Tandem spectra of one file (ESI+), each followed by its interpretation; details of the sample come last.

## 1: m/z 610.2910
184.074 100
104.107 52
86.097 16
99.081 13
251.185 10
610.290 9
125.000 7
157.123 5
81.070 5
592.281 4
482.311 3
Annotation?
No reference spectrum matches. Formula: undetermined. Small ions: 157.123 C9H17O2+, 104.107 C5H14NO+, 99.081 C6H11O+, 86.097 C5H12N+. RT = 7.7 min

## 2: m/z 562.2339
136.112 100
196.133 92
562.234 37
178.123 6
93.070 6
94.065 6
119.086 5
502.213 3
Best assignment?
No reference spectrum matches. Candidate ion formulas, none certain: C21H40NO16+ (score 0.61, explains 97%); C34H32N3O5+ (score 0.17, explains 100%). Under C21H40NO16+: fragment formulas: 196.133 C11H18NO2+, 178.123 C11H16NO+, 136.112 C9H14N+, 119.086 C9H11+, 94.065 C6H8N+, 93.070 C7H9+. RT = 7.8 min

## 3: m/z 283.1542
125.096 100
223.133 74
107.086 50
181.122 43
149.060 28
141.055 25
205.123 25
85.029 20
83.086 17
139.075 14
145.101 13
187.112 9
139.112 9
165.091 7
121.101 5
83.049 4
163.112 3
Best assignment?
C15H23O5+; most likely C15H22O5 as [M+H]+. No structure assigned. RT = 7.8 min.
Peak formulas, by exact mass: 83.049: C5H7O+; 83.086: C6H11+; 85.029: C4H5O2+; 107.086: C8H11+; 125.096: C8H13O+; 139.075: C8H11O2+; 139.112: C9H15O+; 141.055: C7H9O3+; 149.060: C9H9O2+; 165.091: C10H13O2+; 181.122: C11H17O2+; 187.112: C13H15O+ (loss of C2H8O4); 205.123: C13H17O2+ (loss of C2H6O3); 223.133: C13H19O3+ (loss of C2H4O2)

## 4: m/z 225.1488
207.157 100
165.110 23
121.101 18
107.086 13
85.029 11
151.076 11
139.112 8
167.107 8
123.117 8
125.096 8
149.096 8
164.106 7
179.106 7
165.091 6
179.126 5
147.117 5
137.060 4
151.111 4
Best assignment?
C13H21O3+; most likely C13H20O3 as [M+H]+. No structure assigned. RT = 7.9 min

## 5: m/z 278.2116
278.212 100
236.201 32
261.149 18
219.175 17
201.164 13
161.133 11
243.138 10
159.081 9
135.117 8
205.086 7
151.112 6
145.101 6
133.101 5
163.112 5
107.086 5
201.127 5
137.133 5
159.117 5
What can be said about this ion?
C17H28NO2+; most likely C17H27NO2 as [M+H]+. No structure assigned. RT = 7.9 min.
Peak formulas, by exact mass: 107.086: C8H11+; 135.117: C10H15+; 137.133: C10H17+; 151.112: C10H15O+; 159.117: C12H15+; 161.133: C12H17+; 163.112: C11H15O+; 201.127: C14H17O+ (loss of C3H11NO); 201.164: C15H21+ (loss of C2H7NO2); 219.175: C15H23O+ (loss of C2H5NO); 236.201: C15H26NO+ (loss of C2H2O); 278.212: C17H28NO2+ (precursor)

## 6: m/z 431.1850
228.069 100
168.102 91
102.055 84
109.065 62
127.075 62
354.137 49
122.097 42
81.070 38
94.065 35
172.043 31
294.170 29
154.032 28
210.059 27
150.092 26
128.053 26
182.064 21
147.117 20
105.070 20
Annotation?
Best ion formula, uncertain: C19H31N2O7S+. RT = 7.9 min.
Peak formulas, by exact mass: 81.070: C6H9+; 94.065: C6H8N+; 102.055: C4H8NO2+; 105.070: C8H9+; 109.065: C7H9O+; 122.097: C8H12N+; 127.075: C7H11O2+; 128.053: C6H10NS+; 147.117: C11H15+; 150.092: C9H12NO+; 154.032: C7H8NOS+; 168.102: C9H14NO2+; 172.043: C7H10NO2S+; 182.064: C9H12NOS+; 210.059: C10H12NO2S+; 228.069: C10H14NO3S+; 294.170: C16H24NO4+; 354.137: C17H24NO5S+ (loss of C2H7NO2)

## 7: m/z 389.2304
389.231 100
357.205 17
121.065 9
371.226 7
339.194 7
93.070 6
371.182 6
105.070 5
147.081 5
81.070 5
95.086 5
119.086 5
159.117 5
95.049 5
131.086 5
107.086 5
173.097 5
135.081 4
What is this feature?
Best ion formula, uncertain: C21H34NaO5+. RT = 8.0 min.
Peak formulas, by exact mass: 81.070: C6H9+; 93.070: C7H9+; 95.049: C6H7O+; 95.086: C7H11+; 105.070: C8H9+; 107.086: C8H11+; 119.086: C9H11+; 121.065: C8H9O+; 131.086: C10H11+; 147.081: C10H11O+; 159.117: C12H15+; 173.097: C12H13O+; 357.205: C20H30NaO4+ (loss of CH4O); 389.231: C21H34NaO5+ (precursor)

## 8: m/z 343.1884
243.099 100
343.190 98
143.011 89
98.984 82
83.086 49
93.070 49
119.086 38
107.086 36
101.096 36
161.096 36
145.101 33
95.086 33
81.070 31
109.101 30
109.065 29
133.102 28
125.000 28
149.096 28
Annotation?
C14H32O7P+; most likely C14H31O7P as [M+H]+. No structure assigned. A better scan would help confirm this. RT = 8.1 min.
Peak formulas, by exact mass: 81.070: C6H9+; 83.086: C6H11+; 93.070: C7H9+; 95.086: C7H11+; 98.984: H4O4P+; 101.096: C6H13O+; 107.086: C8H11+; 109.065: C7H9O+; 109.101: C8H13+; 119.086: C9H11+; 125.000: C2H6O4P+; 143.011: C2H8O5P+; 149.096: C10H13O+; 161.096: C11H13O+; 243.099: C8H20O6P+; 343.190: C14H32O7P+ (precursor)
Possible structures for C14H31O7P [M+H]+ (probability): bis(2-butoxyethyl) 2-hydroxyethyl phosphate, CCCCOCCOP(=O)(OCCO)OCCOCCCC 0.13; something else 0.87

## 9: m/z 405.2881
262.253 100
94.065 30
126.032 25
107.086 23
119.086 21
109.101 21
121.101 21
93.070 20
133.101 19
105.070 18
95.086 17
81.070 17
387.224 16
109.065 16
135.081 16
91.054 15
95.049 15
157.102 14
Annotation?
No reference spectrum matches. Formula: undetermined. Small ions: 157.102 C12H13+, 119.086 C9H11+, 109.101 C8H13+, 109.065 C7H9O+, 107.086 C8H11+, 105.070 C8H9+, 95.086 C7H11+, 95.049 C6H7O+, 94.065 C6H8N+, 93.070 C7H9+, 91.054 C7H7+, 81.070 C6H9+. RT = 8.2 min

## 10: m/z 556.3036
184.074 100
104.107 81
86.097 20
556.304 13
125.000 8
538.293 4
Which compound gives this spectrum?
C28H47NO8P+; most likely C28H46NO8P as [M+H]+. No structure assigned. Likely class: Glycerophospholipids. RT = 8.2 min.
Peak formulas, by exact mass: 86.097: C5H12N+; 104.107: C5H14NO+; 125.000: C2H6O4P+; 184.074: C5H15NO4P+; 538.293: C28H45NO7P+ (loss of H2O); 556.304: C28H47NO8P+ (precursor)

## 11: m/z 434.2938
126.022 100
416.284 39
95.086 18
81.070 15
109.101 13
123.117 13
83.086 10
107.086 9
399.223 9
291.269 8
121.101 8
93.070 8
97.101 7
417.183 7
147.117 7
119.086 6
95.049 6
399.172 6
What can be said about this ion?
Tentatively the lipid FA 20:1;O amide of taurine (C22H43NO5S, [M+H]+). RT = 8.2 min.
Peak formulas, by exact mass: 81.070: C6H9+; 83.086: C6H11+; 93.070: C7H9+; 95.049: C6H7O+; 95.086: C7H11+; 97.101: C7H13+; 107.086: C8H11+; 109.101: C8H13+; 119.086: C9H11+; 123.117: C9H15+; 126.022: C2H8NO3S+; 147.117: C11H15+; 291.269: C20H35O+; 416.284: C22H42NO4S+ (loss of H2O)

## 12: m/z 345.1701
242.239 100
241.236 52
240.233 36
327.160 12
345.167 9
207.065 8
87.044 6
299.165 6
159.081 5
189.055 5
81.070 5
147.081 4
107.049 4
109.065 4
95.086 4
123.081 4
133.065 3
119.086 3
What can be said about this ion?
The ion is C20H25O5+. A better scan would help confirm this. Some main peaks are unassigned, so the spectrum may be mixed. RT = 8.2 min

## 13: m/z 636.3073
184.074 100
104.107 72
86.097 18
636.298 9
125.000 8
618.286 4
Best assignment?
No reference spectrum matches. Formula: undetermined. Small ions: 104.107 C5H14NO+, 86.097 C5H12N+. RT = 8.3 min

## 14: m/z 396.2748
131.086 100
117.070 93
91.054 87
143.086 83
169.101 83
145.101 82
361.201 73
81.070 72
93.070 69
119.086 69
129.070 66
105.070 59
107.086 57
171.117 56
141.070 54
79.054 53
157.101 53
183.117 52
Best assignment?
C22H38NO5+; most likely C22H34O5 as [M+NH4]+. No structure assigned. RT = 8.3 min.
Peak formulas, by exact mass: 79.054: C6H7+; 81.070: C6H9+; 91.054: C7H7+; 93.070: C7H9+; 105.070: C8H9+; 107.086: C8H11+; 117.070: C9H9+; 119.086: C9H11+; 129.070: C10H9+; 131.086: C10H11+; 141.070: C11H9+; 143.086: C11H11+; 157.101: C12H13+; 169.101: C13H13+; 171.117: C13H15+; 183.117: C14H15+

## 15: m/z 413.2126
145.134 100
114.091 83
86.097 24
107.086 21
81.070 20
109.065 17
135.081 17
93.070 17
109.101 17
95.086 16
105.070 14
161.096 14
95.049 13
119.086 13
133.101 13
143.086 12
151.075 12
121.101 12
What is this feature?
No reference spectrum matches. Candidate ion formulas, none certain: C16H33N2O10+ (score 0.20, explains 100%). Small ions: 145.134 C7H17N2O+, 143.086 C11H11+, 119.086 C9H11+, 114.091 C6H12NO+, 109.101 C8H13+, 109.065 C7H9O+, 107.086 C8H11+, 105.070 C8H9+, 95.086 C7H11+, 95.049 C6H7O+, 93.070 C7H9+, 86.097 C5H12N+, 81.070 C6H9+. RT = 8.3 min

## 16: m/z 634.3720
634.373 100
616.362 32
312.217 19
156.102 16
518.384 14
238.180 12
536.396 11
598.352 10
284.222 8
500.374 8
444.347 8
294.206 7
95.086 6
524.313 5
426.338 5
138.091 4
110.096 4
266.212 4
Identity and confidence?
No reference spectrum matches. Candidate ion formulas, none certain: C36H53NNaO7+ (score 0.52, explains 94%); C33H57KNO8+ (score 0.45, explains 100%). The first would be C36H53NO7 as [M+Na]+. Under C36H53NNaO7+: peaks explained: 616.362 C36H51NNaO6+, 500.374 C31H50NO4+, 426.338 C28H44NO2+, 312.217 C17H30NO4+, 294.206 C17H28NO3+, 284.222 C16H30NO3+, 266.212 C16H28NO2+, 238.180 C14H24NO2+, 156.102 C8H14NO2+, 138.091 C8H12NO+, 110.096 C7H12N+, 95.086 C7H11+. Precursor loses H2O to 616.362, 2 H2O to 598.352. RT = 8.3 min

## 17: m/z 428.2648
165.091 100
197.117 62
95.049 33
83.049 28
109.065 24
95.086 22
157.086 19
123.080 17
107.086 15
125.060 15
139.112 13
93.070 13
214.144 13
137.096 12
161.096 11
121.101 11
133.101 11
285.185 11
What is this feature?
C22H38NO7+; most likely C22H37NO7 as [M+H]+. No structure assigned. RT = 8.3 min.
Peak formulas, by exact mass: 83.049: C5H7O+; 93.070: C7H9+; 95.049: C6H7O+; 95.086: C7H11+; 107.086: C8H11+; 109.065: C7H9O+; 123.080: C8H11O+; 125.060: C7H9O2+; 137.096: C9H13O+; 139.112: C9H15O+; 157.086: C8H13O3+; 161.096: C11H13O+; 165.091: C10H13O2+; 197.117: C11H17O3+; 214.144: C11H20NO3+; 285.185: C19H25O2+

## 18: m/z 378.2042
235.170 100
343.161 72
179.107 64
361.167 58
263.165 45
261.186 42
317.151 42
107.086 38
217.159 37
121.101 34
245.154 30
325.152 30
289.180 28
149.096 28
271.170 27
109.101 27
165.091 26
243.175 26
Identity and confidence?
Best ion formula, uncertain: C18H33ClNO5+. RT = 8.4 min.
Peak formulas, by exact mass: 107.086: C8H11+; 109.101: C8H13+; 149.096: C10H13O+; 165.091: C10H13O2+; 179.107: C11H15O2+; 217.159: C15H21O+; 235.170: C15H23O2+; 243.175: C17H23O+; 245.154: C16H21O2+; 261.186: C17H25O2+; 263.165: C16H23O3+

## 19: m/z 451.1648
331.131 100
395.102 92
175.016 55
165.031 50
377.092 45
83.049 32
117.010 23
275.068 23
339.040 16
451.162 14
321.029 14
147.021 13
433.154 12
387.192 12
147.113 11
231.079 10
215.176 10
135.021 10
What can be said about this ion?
Best ion formula, uncertain: C19H33O8P2+. RT = 8.4 min.
Peak formulas, by exact mass: 83.049: C5H7O+; 135.021: C4H8O3P+; 147.021: C5H8O3P+; 165.031: C5H10O4P+; 175.016: C6H8O4P+; 231.079: C10H16O4P+; 321.029: C11H15O7P2+; 339.040: C11H17O8P2+; 377.092: C15H23O7P2+ (loss of C4H10O); 395.102: C15H25O8P2+ (loss of C4H8); 433.154: C19H31O7P2+ (loss of H2O); 451.162: C19H33O8P2+ (precursor)

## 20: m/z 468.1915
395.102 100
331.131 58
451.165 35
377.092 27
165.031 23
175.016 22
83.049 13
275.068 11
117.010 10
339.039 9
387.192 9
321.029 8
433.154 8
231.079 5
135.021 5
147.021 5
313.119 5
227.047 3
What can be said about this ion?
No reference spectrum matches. Formula: undetermined. Precursor loses NH3 to 451.165. Small ions: 83.049 C5H7O+. RT = 8.4 min

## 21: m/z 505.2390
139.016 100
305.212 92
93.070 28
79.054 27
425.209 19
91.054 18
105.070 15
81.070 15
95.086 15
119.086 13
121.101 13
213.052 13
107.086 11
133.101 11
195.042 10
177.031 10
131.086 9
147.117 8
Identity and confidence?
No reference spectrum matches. Formula: undetermined. Small ions: 147.117 C11H15+, 131.086 C10H11+, 119.086 C9H11+, 107.086 C8H11+, 105.070 C8H9+, 95.086 C7H11+, 93.070 C7H9+, 91.054 C7H7+, 81.070 C6H9+, 79.054 C6H7+. RT = 8.6 min

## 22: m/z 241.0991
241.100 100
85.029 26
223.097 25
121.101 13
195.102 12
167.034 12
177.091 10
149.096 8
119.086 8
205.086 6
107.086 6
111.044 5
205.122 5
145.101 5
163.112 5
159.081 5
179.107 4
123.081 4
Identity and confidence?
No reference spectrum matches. Formula: undetermined. Precursor loses HCl to 205.122. Small ions: 163.112 C11H15O+, 149.096 C10H13O+, 123.081 C8H11O+, 119.086 C9H11+, 111.044 C6H7O2+, 107.086 C8H11+, 85.029 C4H5O2+. RT = 8.6 min

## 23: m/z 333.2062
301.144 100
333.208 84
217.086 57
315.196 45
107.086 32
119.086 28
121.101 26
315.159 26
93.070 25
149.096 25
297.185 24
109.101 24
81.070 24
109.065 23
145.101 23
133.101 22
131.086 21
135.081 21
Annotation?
C20H29O4+; most likely C20H28O4 as [M+H]+. No structure assigned. RT = 8.7 min.
Peak formulas, by exact mass: 81.070: C6H9+; 93.070: C7H9+; 107.086: C8H11+; 109.065: C7H9O+; 109.101: C8H13+; 119.086: C9H11+; 131.086: C10H11+; 149.096: C10H13O+; 217.086: C13H13O3+; 297.185: C20H25O2+ (loss of 2 H2O); 315.196: C20H27O3+ (loss of H2O); 333.208: C20H29O4+ (precursor)

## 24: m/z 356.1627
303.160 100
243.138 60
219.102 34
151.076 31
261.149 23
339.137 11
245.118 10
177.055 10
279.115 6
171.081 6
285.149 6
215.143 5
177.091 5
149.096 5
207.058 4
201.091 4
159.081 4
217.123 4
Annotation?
Best ion formula, uncertain: C18H27ClNO4+. RT = 8.7 min.
Peak formulas, by exact mass: 149.096: C10H13O+; 151.076: C9H11O2+; 171.081: C12H11O+; 177.055: C10H9O3+; 177.091: C11H13O2+; 215.143: C15H19O+; 219.102: C13H15O3+; 243.138: C16H19O2+; 245.118: C15H17O3+; 261.149: C16H21O3+ (loss of C2H6ClNO); 279.115: C16H20ClO2+ (loss of C2H7NO2); 339.137: C18H24ClO4+ (loss of NH3)

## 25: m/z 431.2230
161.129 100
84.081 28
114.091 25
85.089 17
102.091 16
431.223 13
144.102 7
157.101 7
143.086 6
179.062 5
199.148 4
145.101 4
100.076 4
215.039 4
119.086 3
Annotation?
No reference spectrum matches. Candidate ion formulas, none certain: C22H37Cl2N2O2+ (score 0.09, explains 100%). Small ions: 161.129 C7H17N2O2+, 157.101 C12H13+, 144.102 C7H14NO2+, 143.086 C11H11+, 114.091 C6H12NO+, 102.091 C5H12NO+, 84.081 C5H10N+. RT = 8.7 min

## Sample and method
Source given for the study: Ocean Environmental Samples
MS platform: Q Exactive
Setting: ocean, CCE P2107 cruise
Method: Q Exactive
Data set: 220420 CCEP2107JA EnvMetabOrbi
Keywords: Ocean
Repository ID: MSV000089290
